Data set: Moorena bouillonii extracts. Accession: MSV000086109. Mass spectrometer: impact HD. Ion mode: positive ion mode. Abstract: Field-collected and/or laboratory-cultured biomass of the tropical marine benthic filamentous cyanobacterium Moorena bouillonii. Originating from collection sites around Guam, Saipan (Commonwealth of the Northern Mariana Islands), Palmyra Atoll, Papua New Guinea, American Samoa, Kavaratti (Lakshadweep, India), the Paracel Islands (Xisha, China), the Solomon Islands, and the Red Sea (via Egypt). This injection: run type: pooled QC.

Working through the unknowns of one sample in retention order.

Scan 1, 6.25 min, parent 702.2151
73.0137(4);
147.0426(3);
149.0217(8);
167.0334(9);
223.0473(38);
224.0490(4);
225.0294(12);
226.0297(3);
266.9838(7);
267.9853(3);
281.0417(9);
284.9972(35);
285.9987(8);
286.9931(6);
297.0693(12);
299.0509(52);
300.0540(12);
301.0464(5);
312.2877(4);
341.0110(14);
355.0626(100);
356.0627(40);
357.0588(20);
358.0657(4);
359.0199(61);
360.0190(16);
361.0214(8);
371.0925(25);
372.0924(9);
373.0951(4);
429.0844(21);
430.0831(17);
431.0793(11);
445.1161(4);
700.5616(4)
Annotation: Candidate ion formulas, none certain: C32H36N3O15+ 0.25.

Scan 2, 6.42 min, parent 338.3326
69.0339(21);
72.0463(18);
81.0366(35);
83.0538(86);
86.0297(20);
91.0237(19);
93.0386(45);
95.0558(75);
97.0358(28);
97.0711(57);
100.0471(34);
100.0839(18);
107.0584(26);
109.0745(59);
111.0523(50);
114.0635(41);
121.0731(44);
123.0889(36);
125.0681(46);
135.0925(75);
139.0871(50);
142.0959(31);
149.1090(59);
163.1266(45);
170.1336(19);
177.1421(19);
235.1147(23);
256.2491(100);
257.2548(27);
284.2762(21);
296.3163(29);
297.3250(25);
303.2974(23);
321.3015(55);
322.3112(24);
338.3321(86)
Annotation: By mass alone: 69.0339 C4H5O+.

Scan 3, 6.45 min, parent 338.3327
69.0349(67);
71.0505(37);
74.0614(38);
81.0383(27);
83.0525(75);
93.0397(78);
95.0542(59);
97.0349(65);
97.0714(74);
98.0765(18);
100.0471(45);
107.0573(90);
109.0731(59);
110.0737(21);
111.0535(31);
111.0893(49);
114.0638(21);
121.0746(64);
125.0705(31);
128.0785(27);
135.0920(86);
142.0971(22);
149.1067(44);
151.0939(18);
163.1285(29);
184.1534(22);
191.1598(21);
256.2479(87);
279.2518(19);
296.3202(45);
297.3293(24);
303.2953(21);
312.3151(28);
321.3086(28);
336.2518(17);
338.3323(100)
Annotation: Neutral losses: H2O + NH3 to 303.2953. By mass alone: 135.0920 C8H11N2+.

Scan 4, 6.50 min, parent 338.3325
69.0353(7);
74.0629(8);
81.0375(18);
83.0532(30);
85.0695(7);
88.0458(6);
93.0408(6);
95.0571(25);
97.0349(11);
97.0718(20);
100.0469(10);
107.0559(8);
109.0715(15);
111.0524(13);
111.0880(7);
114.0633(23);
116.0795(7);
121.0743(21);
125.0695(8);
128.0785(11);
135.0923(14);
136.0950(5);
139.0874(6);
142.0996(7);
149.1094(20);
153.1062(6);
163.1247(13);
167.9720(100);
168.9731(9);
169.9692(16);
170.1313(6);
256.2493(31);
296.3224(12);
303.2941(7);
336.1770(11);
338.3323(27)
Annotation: Neutral losses: C2H2O to 296.3224. By mass alone: 135.0923 C8H11N2+.

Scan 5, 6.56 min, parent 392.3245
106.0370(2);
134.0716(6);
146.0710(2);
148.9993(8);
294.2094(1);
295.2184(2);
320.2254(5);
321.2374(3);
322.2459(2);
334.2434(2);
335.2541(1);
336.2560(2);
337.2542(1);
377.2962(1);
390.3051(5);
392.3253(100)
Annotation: By mass alone: 146.0710 C8H8N3+, 134.0716 C7H8N3+.

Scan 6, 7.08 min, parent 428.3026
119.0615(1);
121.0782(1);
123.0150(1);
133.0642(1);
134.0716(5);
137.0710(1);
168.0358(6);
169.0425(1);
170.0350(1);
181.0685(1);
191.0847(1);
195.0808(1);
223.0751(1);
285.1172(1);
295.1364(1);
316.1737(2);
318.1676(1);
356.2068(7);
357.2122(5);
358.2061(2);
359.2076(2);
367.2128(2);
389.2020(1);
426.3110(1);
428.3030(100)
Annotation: By mass alone: 137.0710 C7H9N2O+, 134.0716 C7H8N3+.

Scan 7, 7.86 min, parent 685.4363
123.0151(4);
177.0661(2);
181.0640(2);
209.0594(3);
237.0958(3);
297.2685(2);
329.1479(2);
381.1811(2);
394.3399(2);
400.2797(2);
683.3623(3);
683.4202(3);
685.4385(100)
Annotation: The ion is C42H63NaO4P+. This ion alone may not settle the call.

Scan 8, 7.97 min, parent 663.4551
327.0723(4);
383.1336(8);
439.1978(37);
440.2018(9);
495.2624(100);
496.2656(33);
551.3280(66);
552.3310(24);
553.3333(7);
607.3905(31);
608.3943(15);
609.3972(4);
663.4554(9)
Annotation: The ion is C42H64O4P+. This scan alone may not settle the call.

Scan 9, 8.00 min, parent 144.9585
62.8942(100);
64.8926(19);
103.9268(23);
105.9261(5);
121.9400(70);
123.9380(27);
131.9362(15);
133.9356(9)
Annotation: Reads as inorganic or metal-containing ion. (p = 0.80)

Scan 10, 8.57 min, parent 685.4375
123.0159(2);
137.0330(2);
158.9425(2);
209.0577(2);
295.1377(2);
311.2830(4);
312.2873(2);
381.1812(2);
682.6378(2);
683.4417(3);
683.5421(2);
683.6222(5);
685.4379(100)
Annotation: The ion is C42H63NaO4P+. This ion alone may not settle the call.

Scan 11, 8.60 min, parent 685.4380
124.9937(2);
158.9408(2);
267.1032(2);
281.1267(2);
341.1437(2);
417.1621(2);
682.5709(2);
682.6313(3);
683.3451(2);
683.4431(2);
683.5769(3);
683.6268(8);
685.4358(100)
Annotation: The ion is C42H63NaO4P+. This ion alone may not settle the call.

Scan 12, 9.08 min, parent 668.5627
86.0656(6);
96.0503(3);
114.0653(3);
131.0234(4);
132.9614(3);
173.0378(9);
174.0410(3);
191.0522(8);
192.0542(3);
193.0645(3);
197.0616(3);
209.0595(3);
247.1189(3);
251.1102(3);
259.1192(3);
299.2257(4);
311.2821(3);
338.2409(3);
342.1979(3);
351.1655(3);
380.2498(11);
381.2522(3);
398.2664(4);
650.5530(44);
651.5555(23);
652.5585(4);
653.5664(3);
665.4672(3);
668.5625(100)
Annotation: Tentative composition C43H74NO4+. This scan alone may not settle the call. (p = 0.77).
Peak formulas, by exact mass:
  193.0645 C14H9O+
  209.0595 C14H9O2+
  650.5530 C43H72NO3+ loss of H2O
  668.5625 C43H74NO4+ (precursor)

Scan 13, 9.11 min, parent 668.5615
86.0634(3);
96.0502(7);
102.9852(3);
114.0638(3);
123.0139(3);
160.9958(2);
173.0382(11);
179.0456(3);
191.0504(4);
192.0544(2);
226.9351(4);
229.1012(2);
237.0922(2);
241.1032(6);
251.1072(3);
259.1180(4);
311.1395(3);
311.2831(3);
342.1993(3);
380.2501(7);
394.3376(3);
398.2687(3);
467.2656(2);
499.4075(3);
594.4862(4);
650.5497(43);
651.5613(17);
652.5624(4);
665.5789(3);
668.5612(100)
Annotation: Tentative composition C43H74NO4+. This scan alone may not settle the call. (p = 0.77).
Peak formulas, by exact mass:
  229.1012 C18H13+
  251.1072 C17H15O2+
  398.2687 C25H36NO3+
  594.4862 C39H64NO3+ loss of C4H10O
  650.5497 C43H72NO3+ loss of H2O
  668.5612 C43H74NO4+ (precursor)

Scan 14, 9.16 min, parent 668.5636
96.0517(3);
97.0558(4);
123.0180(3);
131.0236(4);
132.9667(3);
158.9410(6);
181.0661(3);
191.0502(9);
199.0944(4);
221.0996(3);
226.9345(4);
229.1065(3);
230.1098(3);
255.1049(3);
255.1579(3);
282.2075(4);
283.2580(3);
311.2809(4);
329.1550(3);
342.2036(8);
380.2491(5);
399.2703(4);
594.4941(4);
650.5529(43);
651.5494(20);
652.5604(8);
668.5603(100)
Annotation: Tentative composition C43H74NO4+. This scan alone may not settle the call.

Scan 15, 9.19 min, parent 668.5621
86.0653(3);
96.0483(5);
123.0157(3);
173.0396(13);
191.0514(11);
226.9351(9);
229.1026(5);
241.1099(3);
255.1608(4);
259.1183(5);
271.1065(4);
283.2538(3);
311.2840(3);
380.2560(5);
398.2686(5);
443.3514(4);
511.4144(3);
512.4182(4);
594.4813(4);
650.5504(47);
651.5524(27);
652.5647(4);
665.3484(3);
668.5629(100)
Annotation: Tentative composition C43H74NO4+. This scan alone may not settle the call.

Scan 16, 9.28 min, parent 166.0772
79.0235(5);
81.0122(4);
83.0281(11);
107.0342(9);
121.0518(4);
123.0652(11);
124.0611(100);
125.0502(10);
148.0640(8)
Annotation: Not annotated.
